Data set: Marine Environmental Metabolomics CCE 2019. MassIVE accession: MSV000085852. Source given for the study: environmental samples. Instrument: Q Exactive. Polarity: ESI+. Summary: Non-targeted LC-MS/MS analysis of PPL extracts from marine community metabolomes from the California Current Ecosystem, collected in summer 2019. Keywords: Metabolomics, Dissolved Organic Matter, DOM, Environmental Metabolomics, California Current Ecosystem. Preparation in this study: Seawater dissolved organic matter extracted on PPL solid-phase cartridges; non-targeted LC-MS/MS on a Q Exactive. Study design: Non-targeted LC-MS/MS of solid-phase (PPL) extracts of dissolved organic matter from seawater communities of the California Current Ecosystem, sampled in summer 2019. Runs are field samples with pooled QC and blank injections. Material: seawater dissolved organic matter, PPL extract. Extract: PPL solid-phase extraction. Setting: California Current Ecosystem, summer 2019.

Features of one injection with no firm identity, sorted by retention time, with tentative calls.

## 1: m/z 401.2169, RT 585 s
284.259 999
254.248 690
383.225 259
95.086 232 C7H11+
159.117 215 C12H15+
157.101 211
119.086 206 C9H11+
123.081 195 C8H11O+
111.044 193 C6H7O2+
109.102 192 C8H13+
93.071 187 C7H9+
81.070 186 C6H9+
121.102 177 C9H13+
105.070 175 C8H9+
-> Likely formula C20H32O8 ([M+H]+, ion C20H33O8+). Confidence 0.80.

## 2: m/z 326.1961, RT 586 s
111.081 999 C7H11O+
207.102 414 C12H15O3+
123.081 311 C8H11O+
95.086 239 C7H11+
309.169 225
263.164 189 C16H23O3+ loss of CH5NO2
291.159 184
119.086 178 C9H11+
291.195 171
179.107 157 C11H15O2+
133.101 143 C10H13+
109.102 125 C8H13+
81.071 123 C6H9+
121.101 115 C9H13+
-> Likely formula C17H24O5 ([M+NH4]+, ion C17H28NO5+). Confidence 0.75.

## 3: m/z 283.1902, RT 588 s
116.053 999
113.060 751 C6H9O2+
135.117 561 C10H15+
153.127 525 C10H17O+
118.049 470
88.022 438
95.086 430 C7H11+
107.086 409 C8H11+
93.070 357 C7H9+
109.102 351 C8H13+
81.070 328 C6H9+
251.047 282
150.021 241
85.065 232 C5H9O+
-> Composition C16H27O4+; not identified further. Confidence 1.00.

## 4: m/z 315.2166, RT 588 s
219.138 999 C14H19O2+ loss of C3H12O3
127.076 714 C7H11O2+
297.185 567
153.127 475 C10H17O+
135.117 459 C10H15+
113.060 432 C6H9O2+
269.190 420
269.154 397
95.086 393 C7H11+
255.138 365
85.065 344 C5H9O+
107.086 338 C8H11+
109.102 324 C8H13+
81.071 305 C6H9+
-> Best ion formula, uncertain: C17H31O5+. Confidence 0.75.

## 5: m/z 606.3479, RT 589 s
227.128 999 C12H19O4+
125.096 606 C8H13O+
199.097 464 C10H15O4+
143.070 416 C7H11O3+
429.249 412 C22H37O8+
387.201 411 C19H31O8+
97.102 409 C7H13+
369.191 346 C19H29O7+
571.313 320 C29H47O11+ loss of H2O + NH3
189.112 318 C9H17O4+
401.217 300
213.112 283 C11H17O4+
107.086 216 C8H11+
203.127 211
-> Best ion formula, uncertain: C29H52NO12+.

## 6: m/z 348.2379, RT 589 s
331.189 999
313.179 889
285.185 640
111.044 524 C6H7O2+
153.128 514 C10H17O+
135.117 390 C10H15+
129.055 357 C6H9O3+
101.060 309 C5H9O2+
271.170 239
95.086 234 C7H11+
229.123 226
119.086 222 C9H11+
147.065 213 C6H11O4+
109.102 206 C8H13+
-> Likely formula C17H30O6 ([M+NH4]+, ion C17H34NO6+). Confidence 0.87.

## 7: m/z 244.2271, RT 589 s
227.201 999 C14H27O2+ loss of NH3
244.227 765 C14H30NO2+ (precursor)
95.086 334 C7H11+
226.217 250 C14H28NO+ loss of H2O
109.102 199 C8H13+
85.102 143 C6H13+
183.174 96 C12H23O+ loss of C2H7NO
81.070 94 C6H9+
83.086 86 C6H11+
123.117 56 C9H15+
97.102 44 C7H13+
226.183 36
-> Tentatively N-lauroylethanolamine, CCCCCCCCCCCC(=O)NCCO or a related isomer (C14H29NO2, [M+H]+). Likely class: Organonitrogen compounds. Confidence 0.51.
Ranked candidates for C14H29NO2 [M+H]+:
  N-lauroylethanolamine, CCCCCCCCCCCC(=O)NCCO: 51%
  N-(3-hydroxypropyl)undecanamide, CCCCCCCCCCC(=O)NCCCO: 11%
  2-aminoethyl dodecanoate, CCCCCCCCCCCC(=O)OCCN: 5%
  something else: 33%

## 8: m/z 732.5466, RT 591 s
117.091 999 C6H13O2+
175.133 385 C9H19O3+
115.076 168 C6H11O2+
233.174 116
99.081 67 C6H11O+
184.074 65
97.065 55 C6H9O+
101.097 45 C6H13O+
282.281 41 C18H36NO+
447.346 37
121.102 34
157.122 31
-> Tentatively PPG (12), CC(O)COC(C)COC(C)COC(C)COC(C)COC(C)COC(C)COC(C)COC(C)COC(C)COC(C)COC(C)CO (C36H74O13, [M+NH4]+). Confidence 0.67.
Ranked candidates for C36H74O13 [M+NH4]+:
  PPG (12), CC(O)COC(C)COC(C)COC(C)COC(C)COC(C)COC(C)COC(C)COC(C)COC(C)COC(C)COC(C)CO: 67%
  OCCCOCCCOCCCOCCCOCCCOCCCOCCCOCCCOCCCOCCCOCCCOCCCO: 5%
  something else: 28%

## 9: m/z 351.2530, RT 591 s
259.206 999 C18H27O+ loss of C3H8O3
161.133 878 C12H17+
351.253 602 C21H35O4+ (precursor)
147.117 559 C11H15+
241.195 555 C18H25+
119.086 524 C9H11+
175.148 487 C13H19+
105.070 482 C8H9+
133.101 475 C10H13+
121.102 420 C9H13+
333.243 412 C21H33O3+ loss of H2O
95.086 394 C7H11+
163.112 376 C11H15O+
145.101 361 C11H13+
-> Probably MG 18:4, C21H34O4, as [M+H]+. Confidence 0.70.

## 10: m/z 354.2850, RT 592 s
103.076 999 C5H11O2+
90.056 364
95.086 192 C7H11+
93.070 191 C7H9+
337.165 170
119.086 163 C9H11+
301.217 162
107.086 155 C8H11+
247.169 152
121.102 148 C9H13+
173.133 147 C13H17+
147.117 144 C11H15+
81.071 139 C6H9+
133.102 130 C10H13+
-> Best ion formula, uncertain: C17H40NO6+. The call may need more than this one scan. Confidence 0.62.

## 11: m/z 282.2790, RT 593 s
282.279 999 C18H36NO+ (precursor)
95.086 192 C7H11+
252.269 174 C17H34N+ loss of CH2O
265.181 165
81.070 140 C6H9+
109.102 112 C8H13+
83.086 92 C6H11+
264.269 91 C18H34N+ loss of H2O
107.086 85 C8H11+
205.122 84
93.071 83 C7H9+
240.269 79 C16H34N+ loss of C2H2O
267.126 77
97.102 66 C7H13+
-> Tentatively 2-aminooctadeca-3,8-dien-1-ol, CCCCCCCCCC=CCCCC=CC(N)CO or a related isomer (C18H35NO, [M+H]+). Confidence 0.51.

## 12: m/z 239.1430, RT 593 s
239.143 999 C17H19O+ (precursor)
193.122 244
221.115 194
161.060 190
161.133 150
95.086 143 C7H11+
147.117 142 C11H15+ loss of C6H4O
105.070 131 C8H9+
207.138 122
119.086 120 C9H11+
189.128 113 C13H17O+ loss of C4H2
81.071 110 C6H9+
147.081 108 C10H11O+ loss of C7H8
203.107 98
-> Best ion formula, uncertain: C17H19O+. This scan alone may not settle the call. Confidence 0.87.

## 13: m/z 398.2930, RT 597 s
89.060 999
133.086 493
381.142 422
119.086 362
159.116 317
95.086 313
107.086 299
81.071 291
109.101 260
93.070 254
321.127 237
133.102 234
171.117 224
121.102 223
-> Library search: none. No formula scored well. Small ions: 171.117 C13H15+, 133.102 C10H13+, 133.086 C6H13O3+, 121.102 C9H13+, 119.086 C9H11+, 109.101 C8H13+, 107.086 C8H11+, 95.086 C7H11+, 93.070 C7H9+, 89.060 C4H9O2+, 81.071 C6H9+. Possible markers: 133.086 (polyethylene glycol unit), 89.060 (polyethylene glycol unit).

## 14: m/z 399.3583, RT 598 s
228.196 999 C13H26NO2+
130.087 662 C6H12NO2+
399.358 382 C23H47N2O3+ (precursor)
116.071 46 C5H10NO2+
325.321 31
-> Likely formula C23H46N2O3 ([M+H]+, ion C23H47N2O3+). Confidence 0.90.

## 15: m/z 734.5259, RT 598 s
89.060 999 C4H9O2+
133.086 517 C6H13O3+
258.279 312
87.045 163 C4H7O2+
177.113 159 C8H17O4+
85.102 153 C6H13+
117.091 151 C6H13O2+
81.070 111 C6H9+
133.102 100 C10H13+
109.065 96 C7H9O+
184.073 83
95.086 81 C7H11+
159.081 78 C11H11O+
107.086 72 C8H11+
-> Likely formula C35H72O14 ([M+NH4]+, ion C35H76NO14+). Likely class: Organooxygen compounds. This scan alone may not settle the call. Confidence 0.87.
Ranked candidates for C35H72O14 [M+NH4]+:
  CCCCCCCCCOCCOCCOCCOCCOCCOCCOCCOCCOCCOCCOCCOCCOCCO: 39%
  something else: 61%

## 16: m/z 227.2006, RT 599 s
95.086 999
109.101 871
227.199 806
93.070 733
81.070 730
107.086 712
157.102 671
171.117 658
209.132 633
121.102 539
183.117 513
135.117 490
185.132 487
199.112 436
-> Likely formula C14H26O2 ([M+H]+, ion C14H27O2+).

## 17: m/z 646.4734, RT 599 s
89.060 999 C4H9O2+
133.086 510 C6H13O3+
85.102 185 C6H13+
177.112 139 C8H17O4+
87.045 97 C4H7O2+
117.091 82 C6H13O2+
215.201 46 C13H27O2+
259.227 46 C15H31O3+
221.138 37
184.074 36
629.448 36
258.280 32
-> Tentatively CCCCCCCCCOCCOCCOCCOCCOCCOCCOCCOCCOCCOCCOCCO or a related isomer (C31H64O12, [M+NH4]+). Likely class: Organooxygen compounds. Confidence 0.50.
Ranked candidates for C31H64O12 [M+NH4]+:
  CCCCCCCCCOCCOCCOCCOCCOCCOCCOCCOCCOCCOCCOCCO: 27%
  something else: 73%

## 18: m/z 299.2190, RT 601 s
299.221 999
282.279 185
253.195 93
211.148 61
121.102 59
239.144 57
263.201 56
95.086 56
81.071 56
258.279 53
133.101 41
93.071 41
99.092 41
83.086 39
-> Composition C15H32NaO4+; not identified further. Another ion of the same compound would help confirm this.

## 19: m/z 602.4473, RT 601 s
89.060 999 C4H9O2+
133.086 568 C6H13O3+
95.086 162 C7H11+
85.102 160 C6H13+
107.086 150 C8H11+
133.102 140 C10H13+
95.050 113 C6H7O+
109.065 109 C7H9O+
123.081 107 C8H11O+
111.044 101 C6H7O2+
81.071 100 C6H9+
157.100 98
99.045 97 C5H7O2+
104.108 95
-> Likely formula C29H60O11 ([M+NH4]+, ion C29H64NO11+). Likely class: Organooxygen compounds. This scan alone may not settle the call. Confidence 0.92.
Ranked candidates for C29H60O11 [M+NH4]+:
  CCCCCCCCCOCCOCCOCCOCCOCCOCCOCCOCCOCCOCCO: 24%
  something else: 76%

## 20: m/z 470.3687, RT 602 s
89.060 999 C4H9O2+
133.086 552 C6H13O3+
85.102 197 C6H13+
453.342 154
177.112 136 C8H17O4+
327.202 120 C14H31O8+
215.201 76 C13H27O2+
259.228 61
117.091 60 C6H13O2+
95.086 57 C7H11+
107.086 50 C8H11+
109.102 43 C8H13+
93.070 42 C7H9+
119.086 40
-> Tentatively CCCCCCCCCOCCOCCOCCOCCOCCOCCOCCO (C23H48O8, [M+NH4]+). Likely class: Organooxygen compounds. Confidence 0.60.
Ranked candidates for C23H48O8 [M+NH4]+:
  CCCCCCCCCOCCOCCOCCOCCOCCOCCOCCO: 60%
  something else: 40%

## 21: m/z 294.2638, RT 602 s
89.060 999
151.097 717 C6H15O4+
133.086 278
277.238 253 C15H33O4+ loss of NH3
238.116 224
85.102 190 C6H13+
210.121 103
237.113 73
259.170 64
181.050 54
182.053 48
107.071 45 C4H11O3+
107.086 44 C8H11+
209.117 42
-> Tentatively 2-[2-(2-nonoxyethoxy)ethoxy]ethanol, CCCCCCCCCOCCOCCOCCO (C15H32O4, [M+NH4]+). Likely class: Organooxygen compounds. Confidence 0.56.
Ranked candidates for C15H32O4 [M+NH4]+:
  2-[2-(2-nonoxyethoxy)ethoxy]ethanol, CCCCCCCCCOCCOCCOCCO: 56%
  2-[2-[2-(7-methyloctoxy)ethoxy]ethoxy]ethanol, CC(C)CCCCCCOCCOCCOCCO: 3%
  something else: 41%

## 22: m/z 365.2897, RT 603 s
89.060 999 C4H9O2+
81.071 756 C6H9+
95.086 670 C7H11+
133.101 668 C10H13+
107.086 641 C8H11+
171.117 625 C13H15+
119.086 623 C9H11+
145.101 608 C11H13+
121.101 579 C9H13+
109.102 571 C8H13+
185.132 559 C14H17+
105.070 543 C8H9+
149.097 540 C10H13O+
135.081 526 C9H11O+
-> Best ion formula, uncertain: C19H41O6+. Another ion of the same compound would help confirm this. Confidence 0.55.

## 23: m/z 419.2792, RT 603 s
419.280 999 C25H39O5+ (precursor)
209.117 432 C12H17O3+
181.122 313 C11H17O2+
321.170 71 C18H25O5+ loss of C7H14
137.097 54 C9H13O+
125.096 51 C8H13O+
135.081 48 C9H11O+
107.086 47 C8H11+
133.101 46 C10H13+
95.086 44 C7H11+
119.086 42 C9H11+
121.102 41 C9H13+
109.102 37 C8H13+
81.071 36 C6H9+
-> Likely smenopyrone, CCc1oc(C(C)C(O)C(C)C2=C(C)C(=O)C(C)C(C(C)CC)O2)c(C)c(=O)c1C or a close isomer (C25H38O5, [M+H]+). Confidence 0.76.
Ranked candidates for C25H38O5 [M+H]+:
  smenopyrone, CCc1oc(C(C)C(O)C(C)C2=C(C)C(=O)C(C)C(C(C)CC)O2)c(C)c(=O)c1C: 39%
  something else: 61%

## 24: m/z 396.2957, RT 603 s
89.060 999 C4H9O2+
103.040 944 C4H7O3+
103.076 673 C5H11O2+
107.086 398 C8H11+
133.086 382 C6H13O3+
347.185 338
85.102 310 C6H13+
352.225 309
93.070 284 C7H9+
95.086 277 C7H11+
81.071 266 C6H9+
121.101 265 C9H13+
133.101 259 C10H13+
87.045 253 C4H7O2+
-> Likely formula C19H38O7 ([M+NH4]+, ion C19H42NO7+). This scan alone may not settle the call. Confidence 0.91.

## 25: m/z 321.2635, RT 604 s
219.138 999
289.180 999
89.060 734
191.143 584
95.086 476 C7H11+
303.196 458
121.102 401 C9H13+
81.071 380 C6H9+
107.086 378 C8H11+
109.102 374 C8H13+
133.101 369 C10H13+
271.169 354
159.118 353 C12H15+
173.132 351 C13H17+
-> Likely formula C17H36O5 ([M+H]+, ion C17H37O5+). Likely class: Organooxygen compounds. This scan alone may not settle the call. Confidence 0.93.
Ranked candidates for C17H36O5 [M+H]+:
  2-[2-[2-(2-nonoxyethoxy)ethoxy]ethoxy]ethanol, CCCCCCCCCOCCOCCOCCOCCO: 24%
  something else: 76%

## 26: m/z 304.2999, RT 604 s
304.300 999 C21H38N+ (precursor)
91.055 495 C7H7+
212.237 271 C14H30N+ loss of C7H8
-> Benzododecinium, CCCCCCCCCCCC[N+](C)(C)Cc1ccccc1 or a close isomer (C21H38N, [M]+). Likely class: Benzene and substituted derivatives. Confidence 0.97.
Ranked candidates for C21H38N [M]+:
  Benzododecinium, CCCCCCCCCCCC[N+](C)(C)Cc1ccccc1: 97%
  something else: 3%

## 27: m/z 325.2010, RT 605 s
209.117 999 C12H17O3+
237.112 954 C13H17O4+ loss of C5H12O
269.138 192 C14H21O5+ loss of C4H8
293.176 86 C17H25O4+ loss of CH4O
153.055 80 C8H9O3+
191.107 55 C12H15O2+
111.044 54 C6H7O2+
181.050 50 C9H9O4+
-> Likely formula C18H28O5 ([M+H]+, ion C18H29O5+). Confidence 0.84.

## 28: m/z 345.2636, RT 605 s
277.216 999 C18H29O2+ loss of CH8O3
95.086 688 C7H11+
121.101 649 C9H13+
113.096 599 C7H13O+
309.242 533
85.102 506 C6H13+
139.112 488 C9H15O+
81.071 430 C6H9+
149.096 384 C10H13O+
147.117 359 C11H15+
107.086 346 C8H11+
295.227 341 C18H31O3+ loss of CH6O2
165.128 340 C11H17O+
93.070 340 C7H9+
-> Tentatively the lipid FA 18:1;O3 methyl ester (C19H36O5, [M+H]+). Confidence 0.53.

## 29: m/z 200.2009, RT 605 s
200.201 999 C12H26NO+ (precursor)
88.076 170 C4H10NO+
102.092 104 C5H12NO+ loss of C7H14
116.107 34 C6H14NO+ loss of C6H12
130.123 12 C7H16NO+ loss of C5H10
100.076 9 C5H10NO+
83.086 9 C6H11+
95.086 6
85.102 6
144.138 6
97.102 5
-> Likely Dodecanamide, CCCCCCCCCCCC(N)=O or a close isomer (C12H25NO, [M+H]+). Likely class: Fatty Acyls. Confidence 0.82.
Ranked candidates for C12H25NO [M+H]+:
  Dodecanamide, CCCCCCCCCCCC(N)=O: 82%
  something else: 18%
